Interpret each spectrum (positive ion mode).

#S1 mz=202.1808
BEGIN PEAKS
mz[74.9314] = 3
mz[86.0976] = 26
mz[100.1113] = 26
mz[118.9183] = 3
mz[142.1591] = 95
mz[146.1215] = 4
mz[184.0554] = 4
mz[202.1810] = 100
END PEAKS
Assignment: Likely formula C11H23NO2 ([M+H]+, ion C11H24NO2+). This scan alone may not settle the call. RT 6.2 min.
Annotated peaks: 86.0976 = C5H12N+ (loss of C6H12O2); 142.1591 = C9H20N+ (loss of C2H4O2); 202.1810 = precursor

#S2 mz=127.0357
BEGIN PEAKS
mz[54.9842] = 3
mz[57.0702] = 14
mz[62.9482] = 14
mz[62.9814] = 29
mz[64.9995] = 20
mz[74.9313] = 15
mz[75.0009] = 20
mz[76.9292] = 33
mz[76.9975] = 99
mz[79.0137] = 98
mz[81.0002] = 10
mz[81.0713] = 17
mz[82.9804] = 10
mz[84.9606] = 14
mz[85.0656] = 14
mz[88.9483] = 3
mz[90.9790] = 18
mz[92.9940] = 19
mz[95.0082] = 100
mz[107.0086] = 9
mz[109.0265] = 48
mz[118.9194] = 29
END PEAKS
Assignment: Likely magnesium adduct ion: MgC3H7N2O2+. RT 6.3 min.

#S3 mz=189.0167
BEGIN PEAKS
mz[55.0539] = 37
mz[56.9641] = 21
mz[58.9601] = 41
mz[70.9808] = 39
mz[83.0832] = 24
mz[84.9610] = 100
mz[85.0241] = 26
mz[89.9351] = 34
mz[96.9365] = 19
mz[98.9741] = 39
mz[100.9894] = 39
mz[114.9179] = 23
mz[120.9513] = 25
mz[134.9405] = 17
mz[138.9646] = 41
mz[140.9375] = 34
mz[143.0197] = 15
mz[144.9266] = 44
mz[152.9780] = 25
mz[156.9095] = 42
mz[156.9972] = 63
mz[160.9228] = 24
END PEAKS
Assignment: Likely inorganic or metal-containing ion. RT 6.8 min.

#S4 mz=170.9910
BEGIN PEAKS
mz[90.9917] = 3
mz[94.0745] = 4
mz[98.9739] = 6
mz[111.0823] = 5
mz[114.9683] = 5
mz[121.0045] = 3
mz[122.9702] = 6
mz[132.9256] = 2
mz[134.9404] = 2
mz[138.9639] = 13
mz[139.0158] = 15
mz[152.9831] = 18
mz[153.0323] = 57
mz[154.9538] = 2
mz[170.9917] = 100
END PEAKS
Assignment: Likely calcium adduct ion: CaC4H7N2OS+. RT 6.4 min.

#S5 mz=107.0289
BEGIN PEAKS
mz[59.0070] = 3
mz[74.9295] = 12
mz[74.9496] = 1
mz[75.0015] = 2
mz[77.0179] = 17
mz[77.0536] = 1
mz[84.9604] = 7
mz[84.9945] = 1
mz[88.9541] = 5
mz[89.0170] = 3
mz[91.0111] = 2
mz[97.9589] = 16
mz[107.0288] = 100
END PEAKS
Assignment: Precursor loses H2O to 89.0170, CH2O to 77.0179. No confident formula. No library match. RT 6.6 min.

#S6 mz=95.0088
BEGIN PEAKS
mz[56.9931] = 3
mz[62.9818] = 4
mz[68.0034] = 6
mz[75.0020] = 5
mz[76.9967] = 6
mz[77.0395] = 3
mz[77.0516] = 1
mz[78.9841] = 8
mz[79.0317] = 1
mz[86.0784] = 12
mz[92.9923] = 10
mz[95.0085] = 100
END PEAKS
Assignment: Precursor loses H2O to 76.9967, HF to 75.0020, CH4O to 62.9818. No confident formula. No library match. RT 6.3 min.

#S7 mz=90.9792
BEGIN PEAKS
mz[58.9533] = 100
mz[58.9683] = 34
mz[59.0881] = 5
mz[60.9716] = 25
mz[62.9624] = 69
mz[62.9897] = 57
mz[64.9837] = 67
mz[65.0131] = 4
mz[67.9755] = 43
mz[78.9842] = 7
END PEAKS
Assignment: Likely inorganic or metal-containing ion. This scan alone may not settle the call. RT 6.4 min.

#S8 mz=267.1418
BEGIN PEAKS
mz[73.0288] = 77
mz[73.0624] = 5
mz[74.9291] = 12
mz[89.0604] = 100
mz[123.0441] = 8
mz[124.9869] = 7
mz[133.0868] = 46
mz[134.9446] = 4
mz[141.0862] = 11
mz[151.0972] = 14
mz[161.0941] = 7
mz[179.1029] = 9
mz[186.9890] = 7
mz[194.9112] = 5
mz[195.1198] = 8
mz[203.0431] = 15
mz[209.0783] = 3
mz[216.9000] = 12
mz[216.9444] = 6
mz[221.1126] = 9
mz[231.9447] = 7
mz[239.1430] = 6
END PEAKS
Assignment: No confident formula. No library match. RT 6.5 min.

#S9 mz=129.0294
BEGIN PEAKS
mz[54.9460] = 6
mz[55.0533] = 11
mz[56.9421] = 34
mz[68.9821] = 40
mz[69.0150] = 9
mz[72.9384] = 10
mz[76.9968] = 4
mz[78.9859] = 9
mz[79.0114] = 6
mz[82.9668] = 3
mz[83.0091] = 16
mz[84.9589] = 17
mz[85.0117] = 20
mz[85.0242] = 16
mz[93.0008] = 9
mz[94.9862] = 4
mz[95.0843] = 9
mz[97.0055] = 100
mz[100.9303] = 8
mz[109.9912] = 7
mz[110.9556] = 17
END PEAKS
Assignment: Likely inorganic or metal-containing ion. This scan alone may not settle the call. RT 6.8 min.

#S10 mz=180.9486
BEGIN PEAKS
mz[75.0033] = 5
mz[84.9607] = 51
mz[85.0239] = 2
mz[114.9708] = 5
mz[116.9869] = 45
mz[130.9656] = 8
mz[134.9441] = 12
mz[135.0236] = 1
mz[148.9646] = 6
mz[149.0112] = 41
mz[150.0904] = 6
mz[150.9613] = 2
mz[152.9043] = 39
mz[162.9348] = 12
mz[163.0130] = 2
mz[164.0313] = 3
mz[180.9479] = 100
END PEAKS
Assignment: Likely inorganic or metal-containing ion. RT 6.7 min.

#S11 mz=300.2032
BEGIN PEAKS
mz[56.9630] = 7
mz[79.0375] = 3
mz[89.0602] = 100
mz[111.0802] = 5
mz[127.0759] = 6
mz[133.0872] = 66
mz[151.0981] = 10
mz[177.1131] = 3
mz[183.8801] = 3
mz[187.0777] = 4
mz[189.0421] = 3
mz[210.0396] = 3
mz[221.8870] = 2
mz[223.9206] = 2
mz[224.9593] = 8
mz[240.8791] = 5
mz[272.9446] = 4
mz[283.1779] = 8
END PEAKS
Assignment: Tentatively Hexaethylene glycol, OCCOCCOCCOCCOCCOCCO (C12H26O7, [M+NH4]+). This ion alone may not settle the call. RT 6.3 min.
Annotated peaks: 89.0602 = C4H9O2+; 111.0802 = C7H11O+ (loss of C5H19NO6); 127.0759 = C7H11O2+ (loss of C5H19NO5); 133.0872 = C6H13O3+ (loss of C6H17NO4)

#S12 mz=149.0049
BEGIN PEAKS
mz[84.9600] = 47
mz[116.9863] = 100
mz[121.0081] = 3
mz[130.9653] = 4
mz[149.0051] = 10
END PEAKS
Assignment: Likely inorganic or metal-containing ion. RT 6.2 min.

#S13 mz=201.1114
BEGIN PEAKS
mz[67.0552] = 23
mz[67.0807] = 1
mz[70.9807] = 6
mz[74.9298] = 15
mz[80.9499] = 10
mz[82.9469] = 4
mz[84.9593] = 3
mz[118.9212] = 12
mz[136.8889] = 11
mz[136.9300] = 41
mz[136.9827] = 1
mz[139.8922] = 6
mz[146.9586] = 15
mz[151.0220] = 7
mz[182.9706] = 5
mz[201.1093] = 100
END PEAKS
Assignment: Likely inorganic or metal-containing ion. This scan alone may not settle the call. RT 6.6 min.

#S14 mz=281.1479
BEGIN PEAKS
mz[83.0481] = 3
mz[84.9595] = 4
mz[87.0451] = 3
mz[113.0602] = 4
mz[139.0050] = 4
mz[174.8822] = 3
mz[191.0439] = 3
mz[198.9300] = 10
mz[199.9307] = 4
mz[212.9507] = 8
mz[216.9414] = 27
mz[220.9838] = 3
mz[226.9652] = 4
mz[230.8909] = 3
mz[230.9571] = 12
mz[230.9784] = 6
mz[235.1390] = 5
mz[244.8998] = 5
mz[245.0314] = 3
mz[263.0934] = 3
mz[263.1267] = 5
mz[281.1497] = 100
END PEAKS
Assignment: No confident formula. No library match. RT 6.5 min.

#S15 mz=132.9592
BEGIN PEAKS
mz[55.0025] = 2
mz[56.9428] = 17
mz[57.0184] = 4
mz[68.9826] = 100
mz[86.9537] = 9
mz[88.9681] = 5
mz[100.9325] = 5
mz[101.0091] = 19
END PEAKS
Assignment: Likely inorganic or metal-containing ion. RT 6.5 min.

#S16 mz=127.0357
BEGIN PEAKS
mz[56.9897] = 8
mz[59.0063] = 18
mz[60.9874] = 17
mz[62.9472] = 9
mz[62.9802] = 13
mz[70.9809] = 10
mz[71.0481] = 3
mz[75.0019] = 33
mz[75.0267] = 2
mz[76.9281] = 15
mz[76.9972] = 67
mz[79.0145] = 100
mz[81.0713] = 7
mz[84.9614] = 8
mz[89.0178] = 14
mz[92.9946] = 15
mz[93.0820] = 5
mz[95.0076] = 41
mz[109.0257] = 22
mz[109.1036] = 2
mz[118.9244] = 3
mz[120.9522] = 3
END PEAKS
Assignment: Likely magnesium adduct ion: MgC3H7N2O2+. RT 6.8 min.

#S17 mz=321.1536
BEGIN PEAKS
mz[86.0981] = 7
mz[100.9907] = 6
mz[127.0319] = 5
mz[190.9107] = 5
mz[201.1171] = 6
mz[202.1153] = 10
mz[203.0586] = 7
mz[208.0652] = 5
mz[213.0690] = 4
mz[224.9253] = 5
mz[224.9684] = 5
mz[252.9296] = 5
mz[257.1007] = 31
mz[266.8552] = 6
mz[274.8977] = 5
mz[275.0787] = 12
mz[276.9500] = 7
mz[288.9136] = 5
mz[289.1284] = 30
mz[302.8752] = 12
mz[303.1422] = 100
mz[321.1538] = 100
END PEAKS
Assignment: Best ion formula, uncertain: C12H26NaO8+. RT 6.2 min.
Annotated peaks: 303.1422 = C12H24NaO7+ (loss of H2O); 321.1538 = precursor

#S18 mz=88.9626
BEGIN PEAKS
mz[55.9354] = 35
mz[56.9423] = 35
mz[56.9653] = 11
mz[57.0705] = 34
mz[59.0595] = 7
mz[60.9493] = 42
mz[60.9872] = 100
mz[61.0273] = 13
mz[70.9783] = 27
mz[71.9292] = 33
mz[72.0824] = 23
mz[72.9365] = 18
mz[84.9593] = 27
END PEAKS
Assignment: Likely inorganic or metal-containing ion. RT 6.4 min.

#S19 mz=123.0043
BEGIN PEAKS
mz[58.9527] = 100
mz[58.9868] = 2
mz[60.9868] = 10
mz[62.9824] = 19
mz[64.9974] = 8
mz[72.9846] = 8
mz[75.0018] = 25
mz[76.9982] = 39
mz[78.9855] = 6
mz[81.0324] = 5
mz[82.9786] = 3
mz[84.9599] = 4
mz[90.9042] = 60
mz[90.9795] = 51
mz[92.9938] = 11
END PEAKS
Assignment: Precursor loses CH2O to 92.9938, CH2O2 to 76.9982, C2H4O2 to 62.9824. No confident formula. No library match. RT 6.7 min.

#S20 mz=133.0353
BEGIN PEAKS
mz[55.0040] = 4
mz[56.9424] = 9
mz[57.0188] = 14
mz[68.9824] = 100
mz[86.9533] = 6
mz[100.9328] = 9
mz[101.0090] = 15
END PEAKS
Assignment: Likely magnesium adduct ion: MgC3H9O4+. RT 6.7 min.

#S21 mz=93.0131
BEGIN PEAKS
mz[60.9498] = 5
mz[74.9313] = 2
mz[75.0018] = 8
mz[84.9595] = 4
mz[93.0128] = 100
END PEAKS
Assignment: Likely inorganic or metal-containing ion. This scan alone may not settle the call. RT 6.4 min.

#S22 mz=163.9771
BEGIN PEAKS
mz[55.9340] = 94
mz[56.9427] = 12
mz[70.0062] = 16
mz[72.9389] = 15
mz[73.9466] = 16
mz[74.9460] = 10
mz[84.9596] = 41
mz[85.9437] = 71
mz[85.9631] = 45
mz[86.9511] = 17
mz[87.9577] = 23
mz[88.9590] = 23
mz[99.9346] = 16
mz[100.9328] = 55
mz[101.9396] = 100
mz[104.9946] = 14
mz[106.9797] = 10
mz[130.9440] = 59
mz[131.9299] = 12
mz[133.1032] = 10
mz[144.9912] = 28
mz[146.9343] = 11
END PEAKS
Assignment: Likely inorganic or metal-containing ion. RT 6.4 min.

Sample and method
Organism or sample type: Mus musculus
MS platform: 6545 Q-TOF LC/MS
Run details: treatment: sham (no EV treatment); health: ARDS model; material: bronchoalveolar lavage fluid; extract: chloroform-methanol-water (1:3:1); latitude and longitude as deposited: 40.00 N, 83.02 W
Title: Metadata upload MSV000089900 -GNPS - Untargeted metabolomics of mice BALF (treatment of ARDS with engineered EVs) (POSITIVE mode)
